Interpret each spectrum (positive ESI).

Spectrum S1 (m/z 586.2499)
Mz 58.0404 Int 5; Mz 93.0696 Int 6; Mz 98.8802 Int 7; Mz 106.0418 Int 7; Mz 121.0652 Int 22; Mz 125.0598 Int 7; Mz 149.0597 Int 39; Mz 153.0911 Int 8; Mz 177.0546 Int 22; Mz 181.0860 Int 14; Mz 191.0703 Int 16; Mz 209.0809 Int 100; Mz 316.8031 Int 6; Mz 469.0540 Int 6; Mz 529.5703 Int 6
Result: [M+NH4]+ of C27H36O13; a weak lead is Citrusin B, COc1cc(C(O)C(CO)Oc2c(OC)cc(C=CCO)cc2OC)ccc1OC1OC(CO)C(O)C(O)C1O or something close to it. Confidence 0.52. RT 1.3 min.
Peak assignments: 93.0696: C7H9+ | 121.0652: C8H9O+ | 125.0598: C7H9O2+ | 149.0597: C9H9O2+ | 153.0911: C9H13O2+ | 177.0546: C10H9O3+ | 181.0860: C10H13O3+ | 191.0703: C11H11O3+ | 209.0809: C11H13O4+
Chance of each structure for C27H36O13 [M+NH4]+: Citrusin B, COc1cc(C(O)C(CO)Oc2c(OC)cc(C=CCO)cc2OC)ccc1OC1OC(CO)C(O)C(O)C1O (30%) | Guaiacylglycerol beta-sinapyl ether 7-O-glucoside, COc1cc(C(OC2OC(CO)C(O)C(O)C2O)C(CO)Oc2c(OC)cc(C=CCO)cc2OC)ccc1O (11%) | COc1cc(C(O)C(CO)Oc2c(OC)cc(C=CCOC3OC(CO)C(O)C(O)C3O)cc2OC)ccc1O (3%) | none of these (56%)

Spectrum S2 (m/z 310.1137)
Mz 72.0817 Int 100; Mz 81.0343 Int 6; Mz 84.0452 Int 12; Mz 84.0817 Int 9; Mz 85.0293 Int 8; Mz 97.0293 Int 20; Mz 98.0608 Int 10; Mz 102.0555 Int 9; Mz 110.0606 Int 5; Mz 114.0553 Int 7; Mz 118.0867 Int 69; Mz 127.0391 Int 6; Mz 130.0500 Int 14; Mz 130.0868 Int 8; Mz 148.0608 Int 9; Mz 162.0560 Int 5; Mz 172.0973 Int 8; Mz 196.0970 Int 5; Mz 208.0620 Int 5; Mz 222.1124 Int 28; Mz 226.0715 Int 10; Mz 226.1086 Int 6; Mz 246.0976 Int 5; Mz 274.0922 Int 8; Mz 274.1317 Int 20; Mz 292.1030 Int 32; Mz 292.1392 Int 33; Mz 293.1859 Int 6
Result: Ion formula probably C11H20NO9+. Confidence 0.60. RT 0.3 min.
Peak assignments: 72.0817: C4H10N+ | 81.0343: C5H5O+ | 84.0452: C4H6NO+ | 84.0817: C5H10N+ | 85.0293: C4H5O2+ | 97.0293: C5H5O2+ | 98.0608: C5H8NO+ | 102.0555: C4H8NO2+ | 110.0606: C6H8NO+ | 114.0553: C5H8NO2+ | 118.0867: C5H12NO2+ | 127.0391: C6H7O3+ | 130.0500: C5H8NO3+ | 130.0868: C6H12NO2+ | 148.0608: C5H10NO4+ | 162.0560: C9H8NO2+ | 172.0973: C8H14NO3+ | 196.0970: C10H14NO3+ | 208.0620: C10H10NO4+ | 226.0715: C10H12NO5+ (CH8O4 lost) | 246.0976: C10H16NO6+ (CH2O2 + H2O lost) | 274.0922: C11H16NO7+ (2 H2O lost) | 292.1030: C11H18NO8+ (H2O lost)

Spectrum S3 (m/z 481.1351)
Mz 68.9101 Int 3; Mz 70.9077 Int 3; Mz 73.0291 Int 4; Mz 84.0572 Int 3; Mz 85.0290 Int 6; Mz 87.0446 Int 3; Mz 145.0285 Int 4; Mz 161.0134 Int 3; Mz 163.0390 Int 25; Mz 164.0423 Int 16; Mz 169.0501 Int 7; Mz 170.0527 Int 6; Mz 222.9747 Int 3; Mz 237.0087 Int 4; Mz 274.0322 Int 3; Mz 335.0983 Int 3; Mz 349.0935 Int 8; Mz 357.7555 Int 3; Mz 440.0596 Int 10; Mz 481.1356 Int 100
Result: Losses from the precursor: C5H8O4 to 349.0935. Low-mass fragments fit 87.0446 C4H7O2+, 85.0290 C4H5O2+, 73.0291 C3H5O2+. RT 0.7 min.

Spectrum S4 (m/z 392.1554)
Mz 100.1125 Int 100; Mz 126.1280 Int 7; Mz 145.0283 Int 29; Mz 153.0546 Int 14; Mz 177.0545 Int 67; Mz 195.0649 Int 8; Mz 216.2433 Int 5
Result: Ion formula C16H26NO10+; adduct and structure open. Class: Organooxygen compounds. This scan alone may not settle the call. Confidence 0.98. RT 0.8 min.
Peak assignments: 145.0283: C9H5O2+ | 153.0546: C8H9O3+ | 177.0545: C10H9O3+ | 195.0649: C10H11O4+

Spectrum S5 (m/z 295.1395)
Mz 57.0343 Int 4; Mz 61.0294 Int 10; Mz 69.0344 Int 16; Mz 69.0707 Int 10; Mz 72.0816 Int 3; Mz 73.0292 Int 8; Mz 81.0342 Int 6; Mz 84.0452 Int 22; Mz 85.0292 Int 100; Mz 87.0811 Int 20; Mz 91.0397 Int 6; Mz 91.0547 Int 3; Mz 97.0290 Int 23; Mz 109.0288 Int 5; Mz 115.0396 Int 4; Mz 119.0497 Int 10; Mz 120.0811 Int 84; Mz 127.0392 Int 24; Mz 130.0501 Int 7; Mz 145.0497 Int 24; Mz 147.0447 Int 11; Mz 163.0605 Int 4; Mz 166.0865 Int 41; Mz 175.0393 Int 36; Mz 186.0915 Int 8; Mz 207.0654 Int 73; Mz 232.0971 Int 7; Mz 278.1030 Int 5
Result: Low-mass fragments fit 130.0501 C5H8NO3+, 120.0811 C8H10N+, 91.0397 C3H7O3+, 87.0811 C5H11O+, 85.0292 C4H5O2+, 84.0452 C4H6NO+, 81.0342 C5H5O+, 73.0292 C3H5O2+, 69.0707 C5H9+, 69.0344 C4H5O+, 61.0294 C2H5O2+. Possible markers: 120.0811 (phenylalanine immonium), 84.0452 (glutamate or glutamine fragment). Tentative formulas, best first: C13H19N4O4+ 0.16. RT 0.9 min.

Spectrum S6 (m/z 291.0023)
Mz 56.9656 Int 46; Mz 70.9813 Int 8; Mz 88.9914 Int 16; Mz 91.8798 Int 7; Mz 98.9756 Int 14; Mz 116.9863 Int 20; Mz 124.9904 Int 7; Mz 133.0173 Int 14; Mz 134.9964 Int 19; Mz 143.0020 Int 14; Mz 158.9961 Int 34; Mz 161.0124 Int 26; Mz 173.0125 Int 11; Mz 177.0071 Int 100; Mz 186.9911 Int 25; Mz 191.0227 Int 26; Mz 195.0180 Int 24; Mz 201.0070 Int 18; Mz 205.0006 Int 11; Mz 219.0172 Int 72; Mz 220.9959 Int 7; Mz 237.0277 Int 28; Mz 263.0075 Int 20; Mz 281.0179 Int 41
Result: Probably not a sample metabolite as such: calcium adduct ion, CaC8H11O9+. Confidence 0.91. RT 0.5 min.

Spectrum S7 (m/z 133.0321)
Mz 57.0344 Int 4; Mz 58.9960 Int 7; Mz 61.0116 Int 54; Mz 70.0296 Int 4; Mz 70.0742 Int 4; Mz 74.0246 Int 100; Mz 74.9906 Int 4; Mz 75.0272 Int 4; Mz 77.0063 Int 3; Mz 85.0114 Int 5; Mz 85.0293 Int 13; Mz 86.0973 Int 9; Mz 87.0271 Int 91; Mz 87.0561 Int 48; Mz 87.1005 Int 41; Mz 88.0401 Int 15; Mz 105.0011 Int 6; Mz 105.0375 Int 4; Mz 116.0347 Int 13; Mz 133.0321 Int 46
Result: Ion formula C5H9O2S+; adduct and structure open. This scan alone may not settle the call. Some main peaks are unassigned, so the spectrum may be mixed. RT 0.3 min.

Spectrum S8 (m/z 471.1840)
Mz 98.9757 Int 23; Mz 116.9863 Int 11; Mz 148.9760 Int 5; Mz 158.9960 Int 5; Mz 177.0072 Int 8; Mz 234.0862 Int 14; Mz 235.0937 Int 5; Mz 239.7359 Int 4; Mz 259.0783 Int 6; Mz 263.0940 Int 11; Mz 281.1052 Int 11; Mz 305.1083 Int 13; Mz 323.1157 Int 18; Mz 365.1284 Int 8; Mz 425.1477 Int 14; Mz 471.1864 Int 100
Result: Ion formula C20H32NaO11+; adduct and structure open. This scan alone may not settle the call. RT 1.1 min.

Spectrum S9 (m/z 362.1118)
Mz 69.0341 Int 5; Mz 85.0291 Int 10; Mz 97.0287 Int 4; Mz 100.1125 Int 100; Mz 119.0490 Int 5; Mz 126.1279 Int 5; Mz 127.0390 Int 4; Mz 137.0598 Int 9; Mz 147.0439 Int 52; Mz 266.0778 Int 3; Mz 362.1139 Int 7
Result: Low-mass fragments fit 126.1279 C8H16N+, 100.1125 C6H14N+, 85.0291 C4H5O2+, 69.0341 C4H5O+. Tentative formulas, best first: C13H21N3O7P+ 0.16. RT 1.1 min.

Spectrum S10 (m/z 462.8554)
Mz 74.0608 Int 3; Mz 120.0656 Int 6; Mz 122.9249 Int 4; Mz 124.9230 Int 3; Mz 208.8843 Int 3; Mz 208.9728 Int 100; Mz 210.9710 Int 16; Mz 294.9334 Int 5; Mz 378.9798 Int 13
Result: Likely inorganic or metal-containing ion. Confidence 0.80. RT 0.2 min.

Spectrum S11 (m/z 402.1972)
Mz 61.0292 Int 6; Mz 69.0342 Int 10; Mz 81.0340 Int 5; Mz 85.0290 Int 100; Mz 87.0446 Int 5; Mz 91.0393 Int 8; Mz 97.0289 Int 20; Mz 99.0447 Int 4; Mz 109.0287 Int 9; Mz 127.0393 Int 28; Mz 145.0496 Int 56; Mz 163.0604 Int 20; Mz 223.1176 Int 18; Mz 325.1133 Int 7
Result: [M+NH4]+ of C15H28O11; a weak lead is CCCOC1OC(CO)C(OC2OC(CO)C(O)C(O)C2O)C(O)C1O or something close to it. Class: Organooxygen compounds. Confidence 0.52. RT 0.5 min.
Peak assignments: 61.0292: C2H5O2+ | 69.0342: C4H5O+ | 81.0340: C5H5O+ | 85.0290: C4H5O2+ | 87.0446: C4H7O2+ | 91.0393: C3H7O3+ | 97.0289: C5H5O2+ | 109.0287: C6H5O2+ | 127.0393: C6H7O3+ | 145.0496: C6H9O4+ | 163.0604: C6H11O5+ | 223.1176: C9H19O6+ | 325.1133: C12H21O10+ (C3H11NO lost)
Chance of each structure for C15H28O11 [M+NH4]+: CCCOC1OC(CO)C(OC2OC(CO)C(O)C(O)C2O)C(O)C1O (12%) | CCCOC1OC(COC2OC(CO)C(O)C(O)C2O)C(O)C(O)C1O (11%) | none of these (77%)

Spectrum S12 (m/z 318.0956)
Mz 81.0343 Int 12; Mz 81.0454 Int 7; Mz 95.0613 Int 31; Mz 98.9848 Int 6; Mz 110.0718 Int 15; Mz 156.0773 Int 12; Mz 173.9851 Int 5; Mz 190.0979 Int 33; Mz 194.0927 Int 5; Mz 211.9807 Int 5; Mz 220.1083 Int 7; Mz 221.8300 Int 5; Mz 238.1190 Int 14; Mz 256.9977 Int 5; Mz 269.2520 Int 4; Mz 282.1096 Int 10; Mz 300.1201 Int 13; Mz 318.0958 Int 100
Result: Ion formula C11H21KNO7+; adduct and structure open. This ion alone may not settle the call. RT 0.3 min.

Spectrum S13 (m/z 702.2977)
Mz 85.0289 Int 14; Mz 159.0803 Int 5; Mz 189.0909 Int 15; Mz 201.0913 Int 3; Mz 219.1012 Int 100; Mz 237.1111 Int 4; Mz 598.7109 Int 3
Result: [M+NH4]+ of C32H44O16; a weak lead is COc1cc(C2c3cc(O)c(OC)cc3CC(CO)C2COC2OC(CO)C(O)C(O)C2OC2OC(CO)C(O)C(O)C2O)ccc1O or something close to it. Class: Lignan glycosides. Confidence 0.53. RT 1.4 min.
Peak assignments: 85.0289: C4H5O2+ | 159.0803: C11H11O+ | 189.0909: C12H13O2+ | 219.1012: C13H15O3+
Chance of each structure for C32H44O16 [M+NH4]+: COc1cc(C2c3cc(O)c(OC)cc3CC(CO)C2COC2OC(CO)C(O)C(O)C2OC2OC(CO)C(O)C(O)C2O)ccc1O (13%) | Clemastanin B, COc1cc(CC2COC(c3ccc(OC4OC(CO)C(O)C(O)C4O)c(OC)c3)C2CO)ccc1OC1OC(CO)C(O)C(O)C1O (8%) | none of these (79%)

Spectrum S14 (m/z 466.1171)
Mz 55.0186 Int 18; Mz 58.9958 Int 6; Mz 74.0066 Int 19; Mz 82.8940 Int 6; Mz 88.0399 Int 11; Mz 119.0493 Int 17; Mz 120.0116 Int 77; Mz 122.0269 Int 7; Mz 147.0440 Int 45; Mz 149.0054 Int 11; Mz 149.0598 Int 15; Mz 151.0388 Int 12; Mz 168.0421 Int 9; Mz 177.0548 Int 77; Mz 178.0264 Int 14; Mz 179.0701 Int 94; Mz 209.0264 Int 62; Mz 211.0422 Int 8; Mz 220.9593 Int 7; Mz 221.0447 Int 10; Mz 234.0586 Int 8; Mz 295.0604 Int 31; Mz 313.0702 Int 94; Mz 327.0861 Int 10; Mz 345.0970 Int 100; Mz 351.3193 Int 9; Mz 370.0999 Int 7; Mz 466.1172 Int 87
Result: Tentative formulas, best first: C21H24NO9S+ 0.68. Under C21H24NO9S+: fragment formulas: 345.0970 C18H17O7+, 327.0861 C18H15O6+, 313.0702 C17H13O6+, 295.0604 C17H11O5+, 234.0586 C12H12NO2S+, 221.0447 C11H9O5+, 211.0422 C10H11O3S+, 179.0701 C10H11O3+, 177.0548 C10H9O3+, 151.0388 C8H7O3+, 149.0598 C9H9O2+, 149.0054 C8H5OS+, 147.0440 C9H7O2+, 119.0493 C8H7O+, 58.9958 C2H3S+, 55.0186 C3H3O+. RT 1.3 min.

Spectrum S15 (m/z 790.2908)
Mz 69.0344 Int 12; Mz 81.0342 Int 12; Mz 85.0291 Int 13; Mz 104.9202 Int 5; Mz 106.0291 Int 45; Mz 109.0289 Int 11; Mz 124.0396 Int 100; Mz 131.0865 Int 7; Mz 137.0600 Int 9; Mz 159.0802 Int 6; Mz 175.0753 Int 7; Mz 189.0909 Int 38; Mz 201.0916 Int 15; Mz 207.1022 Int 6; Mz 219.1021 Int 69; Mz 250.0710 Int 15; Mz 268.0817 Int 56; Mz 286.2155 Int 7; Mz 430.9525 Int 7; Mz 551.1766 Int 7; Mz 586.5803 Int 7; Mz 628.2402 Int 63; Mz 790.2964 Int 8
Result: Losses from the precursor: C6H10O5 to 628.2402. Low-mass fragments fit 131.0865 C10H11+, 109.0289 C6H5O2+, 85.0291 C4H5O2+, 81.0342 C5H5O+, 69.0344 C4H5O+. RT 1.4 min.

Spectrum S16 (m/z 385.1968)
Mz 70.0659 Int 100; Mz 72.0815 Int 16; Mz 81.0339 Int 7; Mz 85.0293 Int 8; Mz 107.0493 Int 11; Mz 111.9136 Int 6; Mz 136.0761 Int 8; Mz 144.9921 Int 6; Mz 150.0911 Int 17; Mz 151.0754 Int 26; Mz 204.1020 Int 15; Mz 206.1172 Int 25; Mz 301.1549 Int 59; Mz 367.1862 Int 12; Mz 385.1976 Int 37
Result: Losses from the precursor: H2O to 367.1862. Tentative formulas, best first: C18H29N2O7+ 0.70. If right, neutral C18H28N2O7, [M+H]+. Under C18H29N2O7+: fragment formulas: 367.1862 C18H27N2O6+, 301.1549 C17H21N2O3+, 206.1172 C12H16NO2+, 204.1020 C12H14NO2+, 151.0754 C9H11O2+, 150.0911 C9H12NO+, 136.0761 C8H10NO+, 107.0493 C7H7O+, 85.0293 C4H5O2+, 81.0339 C5H5O+, 72.0815 C4H10N+, 70.0659 C4H8N+. RT 0.5 min.

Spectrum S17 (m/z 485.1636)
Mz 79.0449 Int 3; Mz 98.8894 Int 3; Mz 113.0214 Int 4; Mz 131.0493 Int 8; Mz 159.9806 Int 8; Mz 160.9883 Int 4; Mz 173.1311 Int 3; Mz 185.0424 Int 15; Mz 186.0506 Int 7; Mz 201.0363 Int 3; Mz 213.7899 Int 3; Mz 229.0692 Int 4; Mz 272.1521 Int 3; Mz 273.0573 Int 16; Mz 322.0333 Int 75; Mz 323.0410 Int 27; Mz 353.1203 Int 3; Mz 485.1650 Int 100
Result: Ion formula C20H30NaO12+; adduct and structure open. This ion alone may not settle the call. RT 0.9 min.

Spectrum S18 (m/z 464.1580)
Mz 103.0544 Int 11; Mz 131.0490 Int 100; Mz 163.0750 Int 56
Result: Ion formula probably C22H27N2O7S+. The selected precursor is its M+1 isotope peak. Confidence 0.62. RT 1.5 min.

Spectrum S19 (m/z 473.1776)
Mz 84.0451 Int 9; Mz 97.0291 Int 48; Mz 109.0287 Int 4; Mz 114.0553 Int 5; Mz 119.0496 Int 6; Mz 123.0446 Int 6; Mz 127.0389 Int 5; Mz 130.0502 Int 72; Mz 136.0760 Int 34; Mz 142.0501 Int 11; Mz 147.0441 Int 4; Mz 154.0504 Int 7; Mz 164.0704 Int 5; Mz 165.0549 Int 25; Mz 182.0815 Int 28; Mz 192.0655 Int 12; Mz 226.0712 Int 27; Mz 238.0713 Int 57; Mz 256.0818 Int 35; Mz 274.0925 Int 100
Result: Ion formula probably C20H29N2O11+. Class: Carboxylic acids and derivatives. Confidence 0.78. RT 0.3 min.
Peak assignments: 84.0451: C4H6NO+ | 97.0291: C5H5O2+ | 109.0287: C6H5O2+ | 114.0553: C5H8NO2+ | 119.0496: C8H7O+ | 123.0446: C7H7O2+ | 127.0389: C6H7O3+ | 130.0502: C5H8NO3+ | 136.0760: C8H10NO+ | 142.0501: C6H8NO3+ | 147.0441: C9H7O2+ | 154.0504: C7H8NO3+ | 164.0704: C9H10NO2+ | 165.0549: C9H9O3+ | 182.0815: C9H12NO3+ | 192.0655: C10H10NO3+ | 226.0712: C10H12NO5+ | 238.0713: C11H12NO5+ | 256.0818: C11H14NO6+ | 274.0925: C11H16NO7+

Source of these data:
Sample origin: Solanum tuberosum
Instrument: Orbitrap
Material: tuber skin (periderm)
Extract: methanol with 1% acetic acid
